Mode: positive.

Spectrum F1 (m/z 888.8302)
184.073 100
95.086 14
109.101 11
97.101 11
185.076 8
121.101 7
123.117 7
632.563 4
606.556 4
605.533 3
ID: Small ions: 123.117 C9H15+, 121.101 C9H13+, 109.101 C8H13+, 97.101 C7H13+, 95.086 C7H11+. Retention 71.6 min.

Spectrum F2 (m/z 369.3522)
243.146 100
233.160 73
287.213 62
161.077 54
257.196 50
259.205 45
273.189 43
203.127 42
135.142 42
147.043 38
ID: The ion is C27H45+. A better scan would help confirm this. Some main peaks are unassigned, so the spectrum may be mixed. Retention 72.1 min.

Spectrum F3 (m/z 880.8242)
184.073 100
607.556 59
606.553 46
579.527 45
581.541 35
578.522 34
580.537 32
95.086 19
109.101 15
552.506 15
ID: Small ions: 109.101 C8H13+, 95.086 C7H11+. Retention 71.3 min.

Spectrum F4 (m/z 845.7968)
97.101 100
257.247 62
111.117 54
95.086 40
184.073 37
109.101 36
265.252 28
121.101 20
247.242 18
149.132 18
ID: Small ions: 149.132 C11H17+, 121.101 C9H13+, 111.117 C8H15+, 109.101 C8H13+, 97.101 C7H13+, 95.086 C7H11+. Retention 71.9 min.

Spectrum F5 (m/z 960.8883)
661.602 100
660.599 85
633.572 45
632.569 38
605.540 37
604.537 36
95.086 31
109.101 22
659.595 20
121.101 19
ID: Best ion formula, uncertain: C61H116NO6+. The selected precursor is its M+2 isotope peak. Estimated probability 0.61. Retention 72.0 min.

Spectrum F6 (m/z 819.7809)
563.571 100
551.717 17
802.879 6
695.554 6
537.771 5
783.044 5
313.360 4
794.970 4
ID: The ion is C53H103O5+. A better scan would help confirm this. Retention 71.9 min.

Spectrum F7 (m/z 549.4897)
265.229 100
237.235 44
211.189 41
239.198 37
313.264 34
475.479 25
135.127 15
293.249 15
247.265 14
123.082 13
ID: The ion is C35H65O4+. A better scan would help confirm this. Retention 71.0 min.

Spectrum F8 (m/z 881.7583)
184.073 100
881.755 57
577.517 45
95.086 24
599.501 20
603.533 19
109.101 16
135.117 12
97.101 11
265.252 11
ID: Small ions: 135.117 C10H15+, 109.101 C8H13+, 97.101 C7H13+, 95.086 C7H11+. Retention 70.7 min.

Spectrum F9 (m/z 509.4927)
509.493 100 <C33H65O3+ precursor>
95.086 50 <C7H11+>
109.101 39 <C8H13+>
211.205 38
450.978 37
97.101 22 <C7H13+>
269.249 17
123.117 16 <C9H15+>
111.117 16 <C8H15+>
137.133 13 <C10H17+>
ID: Best ion formula, uncertain: C33H65O3+. A better scan would help confirm this. Estimated probability 0.79. Retention 70.4 min.

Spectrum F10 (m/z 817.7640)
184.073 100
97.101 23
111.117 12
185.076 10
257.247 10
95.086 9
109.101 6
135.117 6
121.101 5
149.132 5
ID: Small ions: 135.117 C10H15+, 121.101 C9H13+, 111.117 C8H15+, 109.101 C8H13+, 97.101 C7H13+, 95.086 C7H11+. Retention 71.2 min.

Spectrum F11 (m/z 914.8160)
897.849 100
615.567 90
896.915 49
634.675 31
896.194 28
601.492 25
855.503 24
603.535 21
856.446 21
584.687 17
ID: Best ion formula, uncertain: C58H108NO6+. Retention 70.5 min.

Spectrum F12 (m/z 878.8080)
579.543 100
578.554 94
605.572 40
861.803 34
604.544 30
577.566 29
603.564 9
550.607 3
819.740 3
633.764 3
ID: Best ion formula, uncertain: C55H106NO6+. The selected precursor is its M+2 isotope peak. Retention 70.6 min.

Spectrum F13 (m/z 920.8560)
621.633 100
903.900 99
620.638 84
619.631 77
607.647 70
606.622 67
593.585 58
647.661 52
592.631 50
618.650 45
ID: The ion is C58H112NO6+. The selected precursor is its M+2 isotope peak. Retention 71.8 min.

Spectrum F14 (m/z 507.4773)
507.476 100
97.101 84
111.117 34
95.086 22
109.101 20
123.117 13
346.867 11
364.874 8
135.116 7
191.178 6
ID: Formula candidates: C33H63O3+ 0.68. Under C33H63O3+: peaks explained: 191.178 C14H23+, 135.116 C10H15+, 123.117 C9H15+, 111.117 C8H15+, 109.101 C8H13+, 97.101 C7H13+, 95.086 C7H11+. Retention 70.5 min.

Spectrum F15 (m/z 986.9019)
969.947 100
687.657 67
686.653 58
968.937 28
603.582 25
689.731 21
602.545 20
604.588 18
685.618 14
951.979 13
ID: Best ion formula, uncertain: C63H118NO6+. The selected precursor is its M+2 isotope peak. Retention 72.2 min.

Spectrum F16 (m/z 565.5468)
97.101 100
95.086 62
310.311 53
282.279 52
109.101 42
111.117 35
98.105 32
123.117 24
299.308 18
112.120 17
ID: Small ions: 123.117 C9H15+, 111.117 C8H15+, 109.101 C8H13+, 97.101 C7H13+, 95.086 C7H11+. Retention 71.3 min.

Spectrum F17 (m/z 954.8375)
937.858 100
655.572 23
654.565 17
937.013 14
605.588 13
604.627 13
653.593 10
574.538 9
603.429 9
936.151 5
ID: Best ion formula, uncertain: C61H110NO6+. The selected precursor is its M+2 isotope peak. Retention 70.6 min.

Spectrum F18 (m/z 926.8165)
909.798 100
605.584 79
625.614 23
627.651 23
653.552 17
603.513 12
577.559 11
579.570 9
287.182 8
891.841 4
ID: The ion is C59H108NO6+. Retention 70.6 min.

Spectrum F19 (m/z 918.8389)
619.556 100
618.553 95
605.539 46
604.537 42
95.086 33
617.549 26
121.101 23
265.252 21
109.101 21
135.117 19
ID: Best ion formula, uncertain: C58H110NO6+. The selected precursor is its M+2 isotope peak. Estimated probability 0.89. Retention 71.1 min.

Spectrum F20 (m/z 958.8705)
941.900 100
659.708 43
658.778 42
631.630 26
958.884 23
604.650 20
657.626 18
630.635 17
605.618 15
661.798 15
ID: The ion is C61H114NO6+. The selected precursor is its M+2 isotope peak. Retention 71.6 min.

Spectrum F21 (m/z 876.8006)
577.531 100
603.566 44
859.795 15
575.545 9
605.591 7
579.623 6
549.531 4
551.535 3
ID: The ion is C55H106NO6+. A better scan would help confirm this. Retention 70.9 min.

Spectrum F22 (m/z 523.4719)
523.472 100 <C33H63O4+ precursor>
95.086 82 <C7H11+>
109.101 59 <C8H13+>
123.117 30 <C9H15+>
211.206 22 <C14H27O+>
97.101 22 <C7H13+>
239.237 16 <C16H31O+>
111.117 14 <C8H15+>
137.132 14 <C10H17+>
151.148 5 <C11H19+>
ID: Best ion formula, uncertain: C33H63O4+. Retention 71.2 min.

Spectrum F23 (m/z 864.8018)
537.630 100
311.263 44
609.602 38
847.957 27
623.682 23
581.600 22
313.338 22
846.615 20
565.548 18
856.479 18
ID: Best ion formula, uncertain: C54H106NO6+. Retention 70.9 min.

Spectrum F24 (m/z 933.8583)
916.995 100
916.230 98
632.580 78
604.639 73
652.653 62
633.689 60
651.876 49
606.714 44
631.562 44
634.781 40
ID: Best ion formula, uncertain: C58H113N2O6+. This ion alone may not settle the call. Retention 71.7 min.

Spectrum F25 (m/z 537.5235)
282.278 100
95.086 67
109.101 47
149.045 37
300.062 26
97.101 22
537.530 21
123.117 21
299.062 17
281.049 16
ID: Small ions: 149.045 C5H9O5+, 123.117 C9H15+, 109.101 C8H13+, 97.101 C7H13+, 95.086 C7H11+. Retention 70.9 min.

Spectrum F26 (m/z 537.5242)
537.523 100 <C35H69O3+ precursor>
95.086 31 <C7H11+>
109.101 23 <C8H13+>
239.237 16 <C16H31O+>
97.101 14 <C7H13+>
297.281 14
99.116 14 <C7H15+>
123.117 11 <C9H15+>
106.862 10
137.133 10 <C10H17+>
ID: Best ion formula, uncertain: C35H69O3+. Estimated probability 0.70. Retention 71.9 min.

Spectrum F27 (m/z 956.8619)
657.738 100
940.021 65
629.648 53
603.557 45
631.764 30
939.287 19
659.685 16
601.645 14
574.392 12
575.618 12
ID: Best ion formula, uncertain: C61H114NO6+. Retention 71.5 min.

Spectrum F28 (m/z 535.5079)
535.508 100 <C35H67O3+ precursor>
97.101 27 <C7H13+>
475.872 15
237.221 14 <C16H29O+>
111.117 12 <C8H15+>
109.101 10 <C8H13+>
95.086 10 <C7H11+>
219.209 10
121.101 8 <C9H13+>
99.117 7 <C7H15+>
ID: Best ion formula, uncertain: C35H67O3+. Estimated probability 0.58. Retention 71.4 min.

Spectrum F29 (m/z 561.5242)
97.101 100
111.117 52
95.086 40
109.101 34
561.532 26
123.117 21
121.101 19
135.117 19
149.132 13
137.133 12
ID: Formula candidates: C37H69O3+ 0.82. Under C37H69O3+: fragment formulas: 149.132 C11H17+, 137.133 C10H17+, 135.117 C10H15+, 123.117 C9H15+, 121.101 C9H13+, 111.117 C8H15+, 109.101 C8H13+, 97.101 C7H13+, 95.086 C7H11+. Retention 70.6 min.

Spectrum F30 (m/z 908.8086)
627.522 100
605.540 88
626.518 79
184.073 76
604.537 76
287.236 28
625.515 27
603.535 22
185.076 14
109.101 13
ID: Small ions: 109.101 C8H13+. Retention 70.8 min.

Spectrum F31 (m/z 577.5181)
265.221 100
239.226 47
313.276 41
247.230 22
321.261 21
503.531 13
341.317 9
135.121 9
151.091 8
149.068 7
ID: The ion is C37H69O4+. A better scan would help confirm this. Retention 70.9 min.

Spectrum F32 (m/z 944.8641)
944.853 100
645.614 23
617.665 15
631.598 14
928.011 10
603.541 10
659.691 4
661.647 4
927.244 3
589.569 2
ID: Best ion formula, uncertain: C60H114NO6+. Retention 71.7 min.

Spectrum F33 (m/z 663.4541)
495.265 100 <C30H40O4P+ loss of C12H24>
551.328 59 <C34H48O4P+ loss of C8H16>
439.203 17 <C26H32O4P+>
607.390 13 <C38H56O4P+ loss of C4H8>
95.086 2
ID: Likely Tris(2,4-di-tert-butylphenyl)phosphate, CC(C)(C)c1ccc(OP(=O)(Oc2ccc(C(C)(C)C)cc2C(C)(C)C)Oc2ccc(C(C)(C)C)cc2C(C)(C)C)c(C(C)(C)C)c1 (C42H63O4P, [M+H]+). Estimated probability 0.80. Retention 72.1 min.
Candidates for C42H63O4P [M+H]+, with the chance of each: Tris(2,4-di-tert-butylphenyl)phosphate, CC(C)(C)c1ccc(OP(=O)(Oc2ccc(C(C)(C)C)cc2C(C)(C)C)Oc2ccc(C(C)(C)C)cc2C(C)(C)C)c(C(C)(C)C)c1 80%; tris(3,5-ditert-butylphenyl) phosphate, CC(C)(C)c1cc(OP(=O)(Oc2cc(C(C)(C)C)cc(C(C)(C)C)c2)Oc2cc(C(C)(C)C)cc(C(C)(C)C)c2)cc(C(C)(C)C)c1 4%; something else 16%

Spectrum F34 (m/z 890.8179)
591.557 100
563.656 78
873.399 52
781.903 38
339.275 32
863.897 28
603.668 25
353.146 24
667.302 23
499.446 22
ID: Best ion formula, uncertain: C56H108NO6+. Retention 71.0 min.

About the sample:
Source: Homo sapiens
Mass spectrometer: LTQ Orbitrap Velos
Study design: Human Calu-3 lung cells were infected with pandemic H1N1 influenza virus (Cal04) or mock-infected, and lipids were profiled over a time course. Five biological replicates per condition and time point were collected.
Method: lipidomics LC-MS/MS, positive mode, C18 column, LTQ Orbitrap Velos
Time: 0 h
Treatment: pandemic H1N1 influenza virus (Cal04)
Strain: Calu-3
Material: cultured lung cells, lipid extract
Extract: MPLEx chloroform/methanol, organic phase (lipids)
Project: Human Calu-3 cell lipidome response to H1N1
Keywords: omics, lipidomics, H7N9
Repository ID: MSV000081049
